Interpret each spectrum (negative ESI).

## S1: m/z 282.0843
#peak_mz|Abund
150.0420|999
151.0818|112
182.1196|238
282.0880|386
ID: Tentative composition C10H12N5O5-. The spectrum may be mixed. tR 40 s. Energy setting: 30.
Peak formulas, by exact mass: 150.0420 = C5H4N5O- loss of C5H8O4
Ranked candidates for C10H13N5O5 [M-H]-: Guanosine, Nc1nc2c(ncn2C2OC(CO)C(O)C2O)c(=O)[nH]1 (0.26); Crotonoside, Nc1nc(O)nc2c1ncn2C1OC(CO)C(O)C1O (0.06); 9-pentofuranosyl-9H-purin-6-amine 1-oxide, N=c1c2ncn(C3OC(CO)C(O)C3O)c2ncn1O (0.03); something else (0.65)

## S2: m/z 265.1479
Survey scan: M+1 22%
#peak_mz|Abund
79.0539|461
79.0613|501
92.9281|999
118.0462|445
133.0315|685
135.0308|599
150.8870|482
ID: Tentative composition C12H25O4S-. A better scan would help confirm this. Some main peaks are unassigned, so the spectrum may be mixed. tR 41 s. Energy setting: 30.

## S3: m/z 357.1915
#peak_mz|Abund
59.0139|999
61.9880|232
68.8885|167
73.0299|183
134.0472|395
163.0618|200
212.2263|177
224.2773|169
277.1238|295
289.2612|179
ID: Tentative composition C18H29O7-. Some main peaks are unassigned, so the spectrum may be mixed. The spectrum may be mixed. tR 41 s. Energy setting: 30.

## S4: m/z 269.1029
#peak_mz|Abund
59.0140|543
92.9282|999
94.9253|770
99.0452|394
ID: Tentative composition C13H17O6-. A better scan would help confirm this. The spectrum may be mixed. tR 41 s. Energy setting: 30.

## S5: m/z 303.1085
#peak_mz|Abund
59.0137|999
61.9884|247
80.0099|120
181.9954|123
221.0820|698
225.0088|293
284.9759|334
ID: Tentative composition C13H19O8-. A better scan would help confirm this. The spectrum may be mixed. tR 41 s. Energy setting: 30.
Peak formulas, by exact mass: 59.0137 = C2H3O2-; 221.0820 = C12H13O4- loss of CH6O4

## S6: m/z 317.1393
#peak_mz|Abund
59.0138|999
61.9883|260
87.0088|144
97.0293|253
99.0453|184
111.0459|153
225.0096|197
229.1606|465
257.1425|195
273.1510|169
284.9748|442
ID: Tentative composition C18H21O5-. A better scan would help confirm this. The spectrum may be mixed. tR 42 s. Energy setting: 30.
Peak formulas, by exact mass: 59.0138 = C2H3O2-; 87.0088 = C3H3O3-; 97.0293 = C5H5O2-; 99.0453 = C5H7O2-; 111.0459 = C6H7O2-; 229.1606 = C16H21O- loss of C2O4

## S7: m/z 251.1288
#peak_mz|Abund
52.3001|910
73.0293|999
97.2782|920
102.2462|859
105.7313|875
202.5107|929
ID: Tentative composition C14H19O4-. Another ion of the same compound would help confirm this. Some main peaks are unassigned, so the spectrum may be mixed. The spectrum may be mixed. tR 42 s. Energy setting: 30.

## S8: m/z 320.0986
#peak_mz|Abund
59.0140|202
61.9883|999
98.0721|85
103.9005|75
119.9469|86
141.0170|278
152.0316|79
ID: Ranked ion formulas (unconfirmed): C12H18NO9-, score 0.54. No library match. The spectrum may be mixed. tR 42 s. Energy setting: 30.

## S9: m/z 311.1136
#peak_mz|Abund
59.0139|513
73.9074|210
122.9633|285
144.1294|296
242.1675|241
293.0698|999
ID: Tentative composition C15H19O7-. Another ion of the same compound would help confirm this. The spectrum may be mixed. tR 43 s. Energy setting: 30.

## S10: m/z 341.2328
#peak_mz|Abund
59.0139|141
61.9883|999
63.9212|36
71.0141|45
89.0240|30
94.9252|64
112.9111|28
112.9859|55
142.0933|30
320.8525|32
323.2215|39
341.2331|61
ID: Composition C19H33O5-; not identified further. A better scan would help confirm this. Some main peaks are unassigned, so the spectrum may be mixed. The spectrum may be mixed. tR 43 s. Energy setting: 30.

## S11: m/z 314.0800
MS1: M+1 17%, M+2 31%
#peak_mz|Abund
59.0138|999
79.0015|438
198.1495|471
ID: Likely formula C14H17NO5 ([M+Cl]-, ion C14H17ClNO5-). Another ion of the same compound would help confirm this. tR 43 s. Energy setting: 30.
Peak formulas, by exact mass: 59.0138 = C2H3O2-

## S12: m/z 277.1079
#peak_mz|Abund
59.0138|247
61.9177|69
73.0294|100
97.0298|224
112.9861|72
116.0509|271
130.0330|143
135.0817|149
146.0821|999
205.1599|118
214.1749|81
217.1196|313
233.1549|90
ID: Composition C15H17O5-; not identified further. A better scan would help confirm this. Some main peaks are unassigned, so the spectrum may be mixed. The spectrum may be mixed. tR 43 s. Energy setting: 30.

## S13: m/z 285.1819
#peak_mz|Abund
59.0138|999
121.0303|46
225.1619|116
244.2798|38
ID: Tentative composition C14H25N2O4-. The spectrum may be mixed. tR 44 s. Energy setting: 30.
Peak formulas, by exact mass: 59.0138 = C2H3O2-; 121.0303 = C7H5O2- loss of C7H20N2O2

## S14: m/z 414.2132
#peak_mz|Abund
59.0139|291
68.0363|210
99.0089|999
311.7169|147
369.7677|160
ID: Ranked ion formulas (unconfirmed): C20H32NO8-, score 0.46. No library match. tR 44 s. Energy setting: 30.

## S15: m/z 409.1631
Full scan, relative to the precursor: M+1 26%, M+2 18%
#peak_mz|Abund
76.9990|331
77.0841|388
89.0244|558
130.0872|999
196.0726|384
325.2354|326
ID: Tentative composition C18H30ClO8-. Another ion of the same compound would help confirm this. Some main peaks are unassigned, so the spectrum may be mixed. tR 44 s. Energy setting: 30.

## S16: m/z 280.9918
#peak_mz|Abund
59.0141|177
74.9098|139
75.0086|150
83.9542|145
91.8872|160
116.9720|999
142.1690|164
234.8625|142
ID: Likely inorganic or metal-containing ion. The spectrum may be mixed. tR 44 s. Energy setting: 30.

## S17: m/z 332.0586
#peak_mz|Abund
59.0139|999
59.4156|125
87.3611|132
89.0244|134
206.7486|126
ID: Likely formula C11H15N5O3S ([M+Cl]-, ion C11H15ClN5O3S-). Another ion of the same compound would help confirm this. tR 44 s. Energy setting: 30.
Peak formulas, by exact mass: 59.0139 = C2H3O2-; 89.0244 = C3H5O3-

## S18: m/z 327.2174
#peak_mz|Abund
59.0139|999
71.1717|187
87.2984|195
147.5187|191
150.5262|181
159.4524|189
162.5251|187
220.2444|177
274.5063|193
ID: Composition C18H31O5-; not identified further. A better scan would help confirm this. Some main peaks are unassigned, so the spectrum may be mixed. The spectrum may be mixed. tR 44 s. Energy setting: 30.

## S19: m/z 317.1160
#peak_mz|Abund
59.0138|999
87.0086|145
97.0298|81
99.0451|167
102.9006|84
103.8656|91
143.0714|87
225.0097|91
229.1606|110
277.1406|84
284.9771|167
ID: Tentative composition C15H22ClO5-. Another ion of the same compound would help confirm this. The spectrum may be mixed. tR 44 s. Energy setting: 30.
Peak formulas, by exact mass: 59.0138 = C2H3O2-; 87.0086 = C3H3O3-; 97.0298 = C5H5O2-; 99.0451 = C5H7O2-; 143.0714 = C7H11O3- loss of C8H11ClO2

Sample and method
Organism: Caenorhabditis elegans
Acquired on: Thermo Orbitrap ID-X Tribrid
Preparation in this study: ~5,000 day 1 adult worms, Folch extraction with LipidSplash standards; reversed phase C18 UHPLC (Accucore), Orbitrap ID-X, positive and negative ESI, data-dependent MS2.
Sample metadata: method: negative mode lipidomics, C18; genotype: osm-8(dr170) ptr-23(dr180) double mutant; time: day 1 adult; medium: NGM plates with OP50, 51 mM NaCl; material: whole worms (day 1 adults)
Project: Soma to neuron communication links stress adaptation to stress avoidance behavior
